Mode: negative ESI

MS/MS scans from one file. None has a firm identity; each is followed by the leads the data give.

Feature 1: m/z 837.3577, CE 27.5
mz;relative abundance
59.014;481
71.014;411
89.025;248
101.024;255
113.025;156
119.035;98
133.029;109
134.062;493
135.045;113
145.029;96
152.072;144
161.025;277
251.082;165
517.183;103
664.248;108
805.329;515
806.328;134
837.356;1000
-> Small ions: 152.072 C8H10NO2-, 119.035 C4H7O4-, 113.025 C5H5O3-, 101.024 C4H5O3-, 89.025 C3H5O3-, 71.014 C3H3O2-, 59.014 C2H3O2-. Often a marker: 113.025 (hexuronic acid or hexose fragment), 89.025 (lactate); isomers are possible. No formula scored well. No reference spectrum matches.

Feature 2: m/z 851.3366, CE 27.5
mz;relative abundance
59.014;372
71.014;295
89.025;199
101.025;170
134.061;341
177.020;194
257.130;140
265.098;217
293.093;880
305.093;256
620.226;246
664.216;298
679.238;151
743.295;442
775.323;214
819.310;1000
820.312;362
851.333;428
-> Tentative composition C42H51N4O15-.
Annotated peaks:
  59.014 C2H3O2-
  71.014 C3H3O2-
  89.025 C3H5O3-
  101.025 C4H5O3-
  134.061 C8H8NO-
  177.020 C9H5O4-
  257.130 C15H17N2O2-
  293.093 C17H13N2O3-
  305.093 C18H13N2O3-
  620.226 C32H34N3O10-
  664.216 C33H34N3O12- loss of C9H17NO3
  679.238 C31H39N2O15- loss of C11H12N2
  819.310 C41H47N4O14- loss of CH4O
  851.333 C42H51N4O15- (precursor)

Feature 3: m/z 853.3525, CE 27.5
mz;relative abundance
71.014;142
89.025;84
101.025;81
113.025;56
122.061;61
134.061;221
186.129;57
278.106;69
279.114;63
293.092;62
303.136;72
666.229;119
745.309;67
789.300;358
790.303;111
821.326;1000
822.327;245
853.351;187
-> Neutral losses: CH4O to 821.326. Small ions: 122.061 C7H8NO-, 113.025 C5H5O3-, 101.025 C4H5O3-, 89.025 C3H5O3-, 71.014 C3H3O2-. No formula scored well. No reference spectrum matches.

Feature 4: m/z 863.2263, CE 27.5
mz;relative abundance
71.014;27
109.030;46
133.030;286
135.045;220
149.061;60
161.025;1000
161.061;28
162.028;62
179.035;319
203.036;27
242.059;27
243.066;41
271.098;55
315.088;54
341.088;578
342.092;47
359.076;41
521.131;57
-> C39H43O22-; most likely C39H44O22 as [M-H]-. No structure assigned.
Annotated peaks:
  109.030 C6H5O2-
  133.030 C8H5O2-
  135.045 C8H7O2-
  149.061 C9H9O2-
  161.025 C9H5O3-
  179.035 C9H7O4-
  271.098 C16H15O4-
  315.088 C17H15O6-
  341.088 C15H17O9-
  521.131 C24H25O13-

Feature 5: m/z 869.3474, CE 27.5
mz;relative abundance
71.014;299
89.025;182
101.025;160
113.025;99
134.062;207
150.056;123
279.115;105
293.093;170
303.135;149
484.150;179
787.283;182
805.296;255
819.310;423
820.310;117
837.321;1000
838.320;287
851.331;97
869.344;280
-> Neutral losses: CH4O to 837.321. Small ions: 150.056 C8H8NO2-, 113.025 C5H5O3-, 101.025 C4H5O3-, 89.025 C3H5O3-, 71.014 C3H3O2-. Often a marker: 89.025 (lactate); isomers are possible. No formula scored well. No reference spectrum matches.

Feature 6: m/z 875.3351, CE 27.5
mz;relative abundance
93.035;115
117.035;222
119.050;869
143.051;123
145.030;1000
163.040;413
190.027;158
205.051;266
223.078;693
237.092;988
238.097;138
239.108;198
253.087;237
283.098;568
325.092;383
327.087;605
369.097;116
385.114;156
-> Tentative composition C43H55O19-.
Annotated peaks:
  93.035 C6H5O-
  117.035 C8H5O-
  119.050 C8H7O-
  143.051 C10H7O-
  145.030 C9H5O2-
  163.040 C9H7O3-
  190.027 C10H6O4-•
  205.051 C11H9O4-
  237.092 C16H13O2-
  239.108 C16H15O2-
  253.087 C16H13O3-
  283.098 C17H15O4-
  327.087 C18H15O6-

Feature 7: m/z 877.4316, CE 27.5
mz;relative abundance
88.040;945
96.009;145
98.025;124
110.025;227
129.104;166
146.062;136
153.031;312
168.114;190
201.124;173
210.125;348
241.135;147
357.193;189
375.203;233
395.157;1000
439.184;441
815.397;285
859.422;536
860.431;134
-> Neutral losses: H2O to 859.422. Small ions: 168.114 C8H14N3O-, 153.031 C6H5N2O3-, 129.104 C6H13N2O-, 110.025 C5H4NO2-, 98.025 C4H4NO2-, 96.009 C4H2NO2-, 88.040 C3H6NO2-. No formula scored well. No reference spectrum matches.

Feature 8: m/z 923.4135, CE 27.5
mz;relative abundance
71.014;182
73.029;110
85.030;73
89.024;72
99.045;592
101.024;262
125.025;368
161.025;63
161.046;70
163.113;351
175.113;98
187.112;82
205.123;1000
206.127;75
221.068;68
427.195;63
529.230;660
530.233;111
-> Tentative composition C42H67O22-.
Annotated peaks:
  71.014 C3H3O2-
  73.029 C3H5O2-
  85.030 C4H5O2-
  89.024 C3H5O3-
  99.045 C5H7O2-
  101.024 C4H5O3-
  125.025 C6H5O3-
  161.025 C9H5O3-
  161.046 C6H9O5-
  163.113 C11H15O-
  175.113 C12H15O-
  205.123 C13H17O2-
  529.230 C25H37O12-

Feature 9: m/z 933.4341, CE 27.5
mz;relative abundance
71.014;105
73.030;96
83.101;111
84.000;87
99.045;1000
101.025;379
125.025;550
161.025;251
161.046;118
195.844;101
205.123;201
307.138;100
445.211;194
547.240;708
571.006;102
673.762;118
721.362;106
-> Tentative composition C44H69O21-.
Annotated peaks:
  71.014 C3H3O2-
  73.030 C3H5O2-
  99.045 C5H7O2-
  101.025 C4H5O3-
  125.025 C6H5O3-
  161.025 C9H5O3-
  161.046 C6H9O5-
  205.123 C13H17O2-
  547.240 C25H39O13-
  721.362 C41H53O11-

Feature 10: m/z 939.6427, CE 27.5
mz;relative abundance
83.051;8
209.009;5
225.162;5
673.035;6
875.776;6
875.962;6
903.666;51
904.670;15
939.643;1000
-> Neutral losses: HCl to 903.666. Small ions: 83.051 C5H7O-. No formula scored well. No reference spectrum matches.

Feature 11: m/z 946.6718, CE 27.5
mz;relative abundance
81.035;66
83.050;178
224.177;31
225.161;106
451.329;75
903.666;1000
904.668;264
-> Neutral losses: HNCO to 903.666. Small ions: 83.050 C5H7O-, 81.035 C5H5O-. No formula scored well. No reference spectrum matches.

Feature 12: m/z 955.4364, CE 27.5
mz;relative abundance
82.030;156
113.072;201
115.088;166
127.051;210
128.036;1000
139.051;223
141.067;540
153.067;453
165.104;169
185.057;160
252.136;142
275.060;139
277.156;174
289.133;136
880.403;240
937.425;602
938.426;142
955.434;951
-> Small ions: 165.104 C9H13N2O-, 153.067 C7H9N2O2-, 141.067 C6H9N2O2-, 139.051 C6H7N2O2-, 128.036 C5H6NO3-, 127.051 C5H7N2O2-, 115.088 C5H11N2O-, 113.072 C5H9N2O-, 82.030 C4H4NO-. No formula scored well. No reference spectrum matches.

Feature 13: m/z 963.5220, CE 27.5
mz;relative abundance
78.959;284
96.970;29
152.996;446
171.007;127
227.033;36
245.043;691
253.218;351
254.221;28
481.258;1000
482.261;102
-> Tentative composition C44H85O18P2-. Likely class: Glycerophospholipids.
Annotated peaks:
  78.959 O3P-
  152.996 C3H6O5P-
  171.007 C3H8O6P-
  245.043 C6H14O8P-
  253.218 C16H29O2-
  481.258 C22H42O9P-

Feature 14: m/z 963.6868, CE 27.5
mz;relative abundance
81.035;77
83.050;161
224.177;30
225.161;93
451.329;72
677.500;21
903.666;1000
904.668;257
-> Tentatively O=C1CCCCC(=O)NCCCCCCNC(=O)CCCCC(=O)NCCCCCCNC(=O)CCCCC(=O)NCCCCCCNC(=O)CCCCC(=O)NCCCCCCN1 (C48H88N8O8, [M+CH3COO]-).
Annotated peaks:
  81.035 C5H5O-
  83.050 C5H7O-
  225.161 C12H21N2O2-
  903.666 C48H87N8O8- loss of C2H4O2
Chance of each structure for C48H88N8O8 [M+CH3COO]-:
  O=C1CCCCC(=O)NCCCCCCNC(=O)CCCCC(=O)NCCCCCCNC(=O)CCCCC(=O)NCCCCCCNC(=O)CCCCC(=O)NCCCCCCN1: 0.68
  none of these: 0.32

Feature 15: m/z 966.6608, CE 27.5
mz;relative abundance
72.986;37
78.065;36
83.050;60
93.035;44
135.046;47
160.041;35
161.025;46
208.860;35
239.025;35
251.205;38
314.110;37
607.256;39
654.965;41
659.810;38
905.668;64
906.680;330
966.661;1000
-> Small ions: 93.035 C6H5O-, 83.050 C5H7O-. No formula scored well. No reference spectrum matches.

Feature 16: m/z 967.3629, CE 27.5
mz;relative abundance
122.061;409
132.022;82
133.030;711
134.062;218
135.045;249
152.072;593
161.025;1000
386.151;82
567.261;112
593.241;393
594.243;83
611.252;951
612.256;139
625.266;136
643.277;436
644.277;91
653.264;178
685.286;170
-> Tentative composition C50H55N4O16-.
Annotated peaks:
  122.061 C7H8NO-
  133.030 C8H5O2-
  134.062 C8H8NO-
  135.045 C8H7O2-
  152.072 C8H10NO2-
  161.025 C9H5O3-
  386.151 C23H20N3O3-
  644.277 C39H38N3O6-

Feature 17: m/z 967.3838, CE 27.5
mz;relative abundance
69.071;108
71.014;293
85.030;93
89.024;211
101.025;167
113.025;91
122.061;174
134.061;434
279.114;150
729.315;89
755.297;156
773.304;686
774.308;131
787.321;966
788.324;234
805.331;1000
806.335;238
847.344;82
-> C47H59N4O18-; most likely C47H60N4O18 as [M-H]-. No structure assigned. Likely class: Tetrapyrroles and derivatives.
Annotated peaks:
  69.071 C5H9-
  71.014 C3H3O2-
  85.030 C4H5O2-
  89.024 C3H5O3-
  101.025 C4H5O3-
  113.025 C5H5O3-
  122.061 C7H8NO-
  134.061 C8H8NO-
  279.114 C17H15N2O2-
  847.344 C43H51N4O14- loss of C4H8O4

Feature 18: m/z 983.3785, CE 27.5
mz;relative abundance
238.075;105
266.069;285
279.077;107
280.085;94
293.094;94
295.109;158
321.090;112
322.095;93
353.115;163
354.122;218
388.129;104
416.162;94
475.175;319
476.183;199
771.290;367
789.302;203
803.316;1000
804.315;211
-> Neutral losses: C6H12O6 to 803.316. No formula scored well. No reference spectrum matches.

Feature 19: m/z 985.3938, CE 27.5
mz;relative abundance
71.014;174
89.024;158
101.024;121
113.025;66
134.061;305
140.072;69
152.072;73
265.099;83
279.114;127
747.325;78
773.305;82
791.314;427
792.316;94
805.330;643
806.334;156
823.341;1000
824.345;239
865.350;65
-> Neutral losses: C6H10O5 to 823.341, C6H12O6 to 805.330. Small ions: 152.072 C8H10NO2-, 140.072 C7H10NO2-, 113.025 C5H5O3-, 101.024 C4H5O3-, 89.024 C3H5O3-, 71.014 C3H3O2-. Often a marker: 89.024 (lactate); isomers are possible. No formula scored well. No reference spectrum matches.

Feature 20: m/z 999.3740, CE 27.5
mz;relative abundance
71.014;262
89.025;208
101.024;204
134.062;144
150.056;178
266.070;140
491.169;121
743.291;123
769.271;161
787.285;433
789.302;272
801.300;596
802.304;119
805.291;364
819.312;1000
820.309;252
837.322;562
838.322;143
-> Neutral losses: C6H10O5 to 837.322, C6H12O6 to 819.312. Small ions: 150.056 C8H8NO2-, 101.024 C4H5O3-, 89.025 C3H5O3-, 71.014 C3H3O2-. Often a marker: 89.025 (lactate); isomers are possible. No formula scored well. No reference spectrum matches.
